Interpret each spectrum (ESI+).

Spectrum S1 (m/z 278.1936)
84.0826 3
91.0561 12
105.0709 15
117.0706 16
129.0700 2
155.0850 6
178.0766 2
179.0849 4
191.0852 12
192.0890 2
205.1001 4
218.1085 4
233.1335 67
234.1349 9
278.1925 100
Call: Ion formula probably C20H24N+. A better scan would help confirm this. Observed at 55 s.
Peaks:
  105.0709 = C8H9+
  117.0706 = C9H9+
  155.0850 = C12H11+
  179.0849 = C14H11+
  191.0852 = C15H11+
  205.1001 = C16H13+
  233.1335 = C18H17+
  278.1925 = precursor

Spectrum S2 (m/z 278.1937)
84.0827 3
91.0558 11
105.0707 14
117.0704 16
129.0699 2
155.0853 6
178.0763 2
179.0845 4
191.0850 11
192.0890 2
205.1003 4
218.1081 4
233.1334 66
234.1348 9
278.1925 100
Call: Ion formula probably C20H24N+. A better scan would help confirm this. Observed at 56 s.
Peaks:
  91.0558 = C7H7+
  105.0707 = C8H9+
  117.0704 = C9H9+
  155.0853 = C12H11+
  179.0845 = C14H11+
  191.0850 = C15H11+
  205.1003 = C16H13+
  233.1334 = C18H17+
  278.1925 = precursor

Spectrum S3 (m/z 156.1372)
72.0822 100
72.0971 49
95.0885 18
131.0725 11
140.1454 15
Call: Ion formula probably C9H18NO+. Observed at 57 s.
Structure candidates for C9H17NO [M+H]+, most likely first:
  0.10 6-(ethylamino)hept-1-en-4-one, C=CCC(=O)CC(C)NCC
  0.90 none of these
Peaks:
  72.0822 = C4H10N+

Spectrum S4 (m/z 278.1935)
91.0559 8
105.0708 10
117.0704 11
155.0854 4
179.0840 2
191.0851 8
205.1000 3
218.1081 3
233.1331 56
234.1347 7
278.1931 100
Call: Ion formula probably C20H24N+. A better scan would help confirm this. Observed at 57 s.
Peaks:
  91.0559 = C7H7+
  105.0708 = C8H9+
  117.0704 = C9H9+
  155.0854 = C12H11+
  179.0840 = C14H11+
  191.0851 = C15H11+
  205.1000 = C16H13+
  233.1331 = C18H17+
  278.1931 = precursor

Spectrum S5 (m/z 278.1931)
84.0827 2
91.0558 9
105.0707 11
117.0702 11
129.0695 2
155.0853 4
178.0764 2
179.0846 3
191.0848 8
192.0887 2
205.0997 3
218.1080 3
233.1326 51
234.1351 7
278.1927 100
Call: Ion formula probably C20H24N+. A better scan would help confirm this. Observed at 57 s.
Peaks:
  91.0558 = C7H7+
  105.0707 = C8H9+
  117.0702 = C9H9+
  155.0853 = C12H11+
  179.0846 = C14H11+
  191.0848 = C15H11+
  205.0997 = C16H13+
  233.1326 = C18H17+
  278.1927 = precursor

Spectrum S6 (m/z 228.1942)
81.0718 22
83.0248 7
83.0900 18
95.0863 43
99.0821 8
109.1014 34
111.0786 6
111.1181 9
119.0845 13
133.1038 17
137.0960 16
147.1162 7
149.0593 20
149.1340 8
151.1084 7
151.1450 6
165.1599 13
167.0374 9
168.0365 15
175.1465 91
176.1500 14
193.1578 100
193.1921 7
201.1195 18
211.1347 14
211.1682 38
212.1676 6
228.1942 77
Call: Likely formula C13H22O2 ([M+NH4]+, ion C13H26NO2+). Observed at 59 s.
Peaks:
  95.0863 = C7H11+
  99.0821 = C6H11O+
  109.1014 = C8H13+
  111.0786 = C7H11O+
  111.1181 = C8H15+
  119.0845 = C9H11+
  147.1162 = C11H15+
  149.1340 = C11H17+
  175.1465 = C13H19+
  193.1578 = C13H21O+
  211.1682 = C13H23O2+
  228.1942 = precursor

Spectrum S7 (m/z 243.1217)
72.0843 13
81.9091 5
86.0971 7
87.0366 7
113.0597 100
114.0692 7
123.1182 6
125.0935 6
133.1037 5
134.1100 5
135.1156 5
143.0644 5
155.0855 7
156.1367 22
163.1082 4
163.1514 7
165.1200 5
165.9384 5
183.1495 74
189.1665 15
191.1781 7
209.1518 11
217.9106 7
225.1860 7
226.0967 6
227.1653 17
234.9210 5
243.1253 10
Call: Low-mass fragments fit 123.1182 C9H15+, 86.0971 C5H12N+. Observed at 68 s.

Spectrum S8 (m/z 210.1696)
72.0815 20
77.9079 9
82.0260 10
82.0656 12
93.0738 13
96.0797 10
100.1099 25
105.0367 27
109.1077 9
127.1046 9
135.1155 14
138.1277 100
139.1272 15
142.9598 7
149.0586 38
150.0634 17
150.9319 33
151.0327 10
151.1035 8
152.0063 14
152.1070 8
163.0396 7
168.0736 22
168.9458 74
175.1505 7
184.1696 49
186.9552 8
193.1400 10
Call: Unknown. Observed at 69 s.

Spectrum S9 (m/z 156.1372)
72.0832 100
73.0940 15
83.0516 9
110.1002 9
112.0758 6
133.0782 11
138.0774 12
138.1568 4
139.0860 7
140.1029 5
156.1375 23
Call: Ion formula probably C9H18NO+. A better scan would help confirm this. Some main peaks are unassigned, so the spectrum may be mixed. Observed at 71 s.

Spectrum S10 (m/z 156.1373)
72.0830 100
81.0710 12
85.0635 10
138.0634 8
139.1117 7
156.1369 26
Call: Composition C9H18NO+; not identified further. A better scan would help confirm this. Some main peaks are unassigned, so the spectrum may be mixed. Observed at 72 s.

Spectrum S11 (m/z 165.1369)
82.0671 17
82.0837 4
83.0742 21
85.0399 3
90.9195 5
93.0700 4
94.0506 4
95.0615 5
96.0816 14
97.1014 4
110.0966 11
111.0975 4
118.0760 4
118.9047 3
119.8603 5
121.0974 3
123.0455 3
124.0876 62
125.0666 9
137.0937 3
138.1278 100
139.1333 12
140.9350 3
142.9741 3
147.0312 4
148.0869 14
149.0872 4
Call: Ion formula probably C10H17N2+. Another ion of the same compound would help confirm this. Observed at 81 s.
Peaks:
  93.0700 = C7H9+
  95.0615 = C5H7N2+
  96.0816 = C6H10N+
  110.0966 = C7H12N+
  138.1278 = C9H16N+

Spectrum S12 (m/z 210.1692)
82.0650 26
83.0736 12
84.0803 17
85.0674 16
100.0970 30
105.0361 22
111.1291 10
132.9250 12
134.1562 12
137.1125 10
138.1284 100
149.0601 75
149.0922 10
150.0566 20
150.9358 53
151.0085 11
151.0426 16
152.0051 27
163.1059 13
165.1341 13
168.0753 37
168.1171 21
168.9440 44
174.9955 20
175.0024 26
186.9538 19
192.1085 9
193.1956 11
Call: Not annotated. Observed at 86 s.

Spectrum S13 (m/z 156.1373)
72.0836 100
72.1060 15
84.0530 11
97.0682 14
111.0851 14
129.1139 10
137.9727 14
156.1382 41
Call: Composition C9H18NO+; not identified further. Possibly formed in the source. Some main peaks are unassigned, so the spectrum may be mixed. Observed at 88 s.

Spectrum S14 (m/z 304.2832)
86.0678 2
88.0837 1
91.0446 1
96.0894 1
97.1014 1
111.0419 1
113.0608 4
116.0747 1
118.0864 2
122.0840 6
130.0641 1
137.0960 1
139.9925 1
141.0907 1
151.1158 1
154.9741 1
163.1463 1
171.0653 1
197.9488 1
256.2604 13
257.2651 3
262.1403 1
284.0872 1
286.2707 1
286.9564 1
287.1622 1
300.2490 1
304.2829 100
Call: Composition C17H38NO3+; not identified further. A better scan would help confirm this. Observed at 105 s.
Peaks:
  97.1014 = C7H13+
  113.0608 = C6H9O2+
  118.0864 = C5H12NO2+
  137.0960 = C9H13O+
  141.0907 = C8H13O2+
  163.1463 = C12H19+
  256.2604 = C16H34NO+
  286.2707 = C17H36NO2+
  304.2829 = precursor

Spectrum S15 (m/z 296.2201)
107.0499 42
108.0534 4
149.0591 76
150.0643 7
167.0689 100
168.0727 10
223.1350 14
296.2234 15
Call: Ion formula probably C17H30NO3+. Observed at 128 s.
Peaks:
  107.0499 = C7H7O+
  149.0591 = C9H9O2+
  167.0689 = C9H11O3+
  223.1350 = C13H19O3+
  296.2234 = precursor

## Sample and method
Organism or sample type: Euphorbia milii
Mass spectrometer: Maxis II q-TOF
Preparation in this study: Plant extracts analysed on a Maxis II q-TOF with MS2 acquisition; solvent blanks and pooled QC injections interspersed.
Sample: material: stem
Dataset: Various plant parts
